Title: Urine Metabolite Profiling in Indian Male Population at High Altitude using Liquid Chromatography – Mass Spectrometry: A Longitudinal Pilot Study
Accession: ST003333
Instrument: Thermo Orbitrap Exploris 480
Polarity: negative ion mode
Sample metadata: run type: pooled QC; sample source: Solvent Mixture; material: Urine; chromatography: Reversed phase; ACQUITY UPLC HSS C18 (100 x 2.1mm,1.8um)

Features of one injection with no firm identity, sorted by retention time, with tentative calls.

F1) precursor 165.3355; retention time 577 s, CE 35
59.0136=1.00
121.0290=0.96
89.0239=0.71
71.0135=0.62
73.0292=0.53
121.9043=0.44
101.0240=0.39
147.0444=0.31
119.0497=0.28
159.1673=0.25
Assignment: Formula: undetermined. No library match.

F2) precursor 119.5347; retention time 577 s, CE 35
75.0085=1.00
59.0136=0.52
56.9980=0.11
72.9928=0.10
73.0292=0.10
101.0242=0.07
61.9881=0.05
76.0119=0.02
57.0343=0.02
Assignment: Formula: undetermined. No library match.

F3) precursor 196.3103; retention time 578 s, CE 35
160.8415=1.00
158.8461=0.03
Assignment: Likely inorganic or metal-containing ion. Confidence 0.80.

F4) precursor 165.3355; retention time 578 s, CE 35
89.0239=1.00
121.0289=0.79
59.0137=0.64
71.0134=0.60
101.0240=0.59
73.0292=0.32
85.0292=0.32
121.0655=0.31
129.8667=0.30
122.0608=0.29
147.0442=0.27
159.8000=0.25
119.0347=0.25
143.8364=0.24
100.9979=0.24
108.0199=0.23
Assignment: Formula: undetermined. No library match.

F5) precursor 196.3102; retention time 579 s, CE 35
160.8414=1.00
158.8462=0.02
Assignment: Likely inorganic or metal-containing ion. Confidence 0.80.

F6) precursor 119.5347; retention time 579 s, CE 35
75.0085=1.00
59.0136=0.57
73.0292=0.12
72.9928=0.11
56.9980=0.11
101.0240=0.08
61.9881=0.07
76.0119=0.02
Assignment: Formula: undetermined. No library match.

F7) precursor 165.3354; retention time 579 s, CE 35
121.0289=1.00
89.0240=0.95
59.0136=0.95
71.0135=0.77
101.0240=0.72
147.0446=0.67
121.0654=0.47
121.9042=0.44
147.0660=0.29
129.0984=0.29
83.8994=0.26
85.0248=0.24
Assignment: Formula: undetermined. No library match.

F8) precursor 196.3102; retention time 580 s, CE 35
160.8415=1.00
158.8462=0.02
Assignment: Likely inorganic or metal-containing ion. Confidence 0.80.

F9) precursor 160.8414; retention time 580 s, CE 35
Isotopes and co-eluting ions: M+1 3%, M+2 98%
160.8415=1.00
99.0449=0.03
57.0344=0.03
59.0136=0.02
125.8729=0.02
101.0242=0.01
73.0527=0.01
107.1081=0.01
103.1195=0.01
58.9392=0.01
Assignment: Likely inorganic or metal-containing ion. A better scan would help confirm this. Confidence 0.78.

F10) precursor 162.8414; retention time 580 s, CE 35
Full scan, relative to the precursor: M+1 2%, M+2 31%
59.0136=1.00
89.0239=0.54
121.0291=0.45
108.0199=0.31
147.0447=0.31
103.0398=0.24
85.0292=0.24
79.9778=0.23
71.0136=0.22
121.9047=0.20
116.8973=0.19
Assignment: Formula: undetermined. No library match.

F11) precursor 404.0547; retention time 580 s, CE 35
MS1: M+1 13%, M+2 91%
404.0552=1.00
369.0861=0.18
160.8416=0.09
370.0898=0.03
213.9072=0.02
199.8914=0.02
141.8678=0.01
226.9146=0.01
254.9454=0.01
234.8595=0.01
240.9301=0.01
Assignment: Likely inorganic or metal-containing ion. Confidence 0.80.

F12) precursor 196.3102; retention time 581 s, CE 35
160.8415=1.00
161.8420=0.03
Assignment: Likely inorganic or metal-containing ion. Confidence 0.80.

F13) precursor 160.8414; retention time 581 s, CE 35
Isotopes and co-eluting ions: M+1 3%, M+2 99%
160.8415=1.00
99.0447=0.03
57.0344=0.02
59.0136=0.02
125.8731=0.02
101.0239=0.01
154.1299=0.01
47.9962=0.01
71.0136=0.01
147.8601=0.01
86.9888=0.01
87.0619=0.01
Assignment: Likely inorganic or metal-containing ion. A better scan would help confirm this. Confidence 0.78.

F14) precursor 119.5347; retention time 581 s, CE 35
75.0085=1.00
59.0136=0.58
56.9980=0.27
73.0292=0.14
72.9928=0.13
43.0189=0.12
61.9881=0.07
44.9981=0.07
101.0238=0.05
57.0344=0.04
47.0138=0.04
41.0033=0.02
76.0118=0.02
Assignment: Formula: undetermined. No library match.

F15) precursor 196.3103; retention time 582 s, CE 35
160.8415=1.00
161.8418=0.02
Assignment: Likely inorganic or metal-containing ion. Confidence 0.80.

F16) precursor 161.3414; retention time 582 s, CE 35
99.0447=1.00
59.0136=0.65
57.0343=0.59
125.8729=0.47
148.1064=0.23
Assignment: Formula: undetermined. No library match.

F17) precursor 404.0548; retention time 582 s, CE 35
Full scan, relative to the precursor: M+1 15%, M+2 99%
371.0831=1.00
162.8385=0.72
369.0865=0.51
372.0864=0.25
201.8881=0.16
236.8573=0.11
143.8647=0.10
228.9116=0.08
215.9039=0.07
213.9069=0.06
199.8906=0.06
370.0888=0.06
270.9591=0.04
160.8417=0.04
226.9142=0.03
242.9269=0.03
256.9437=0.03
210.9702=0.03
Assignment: Likely metal adduct ion. Confidence 0.66.

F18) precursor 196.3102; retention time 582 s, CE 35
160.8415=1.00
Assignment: Likely inorganic or metal-containing ion. Confidence 0.80.

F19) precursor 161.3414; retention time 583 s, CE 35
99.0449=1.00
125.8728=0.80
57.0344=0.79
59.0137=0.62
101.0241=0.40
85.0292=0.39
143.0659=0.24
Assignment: Formula: undetermined. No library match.

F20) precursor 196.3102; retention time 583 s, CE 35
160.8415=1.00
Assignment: Likely inorganic or metal-containing ion. Confidence 0.80.

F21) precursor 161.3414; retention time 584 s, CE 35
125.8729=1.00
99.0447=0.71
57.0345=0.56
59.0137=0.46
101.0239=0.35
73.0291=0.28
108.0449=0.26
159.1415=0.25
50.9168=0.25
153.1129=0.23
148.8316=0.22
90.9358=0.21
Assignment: Formula: undetermined. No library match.

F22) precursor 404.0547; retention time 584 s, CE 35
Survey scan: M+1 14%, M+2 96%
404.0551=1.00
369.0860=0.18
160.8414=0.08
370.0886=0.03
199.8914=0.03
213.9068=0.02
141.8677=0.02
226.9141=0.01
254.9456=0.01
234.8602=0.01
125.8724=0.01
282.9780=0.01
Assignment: Likely inorganic or metal-containing ion. Confidence 0.80.

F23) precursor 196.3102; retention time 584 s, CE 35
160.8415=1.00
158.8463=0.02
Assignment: Likely inorganic or metal-containing ion. Confidence 0.80.

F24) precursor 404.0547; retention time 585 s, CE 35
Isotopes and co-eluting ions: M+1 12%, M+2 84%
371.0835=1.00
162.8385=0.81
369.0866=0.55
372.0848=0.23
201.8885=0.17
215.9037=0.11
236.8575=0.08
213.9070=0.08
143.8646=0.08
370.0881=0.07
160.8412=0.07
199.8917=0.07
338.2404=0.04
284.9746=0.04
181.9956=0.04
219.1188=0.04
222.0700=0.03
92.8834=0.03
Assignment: Likely metal adduct ion. Confidence 0.66.

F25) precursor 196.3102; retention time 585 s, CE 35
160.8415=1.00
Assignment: Likely inorganic or metal-containing ion. Confidence 0.80.
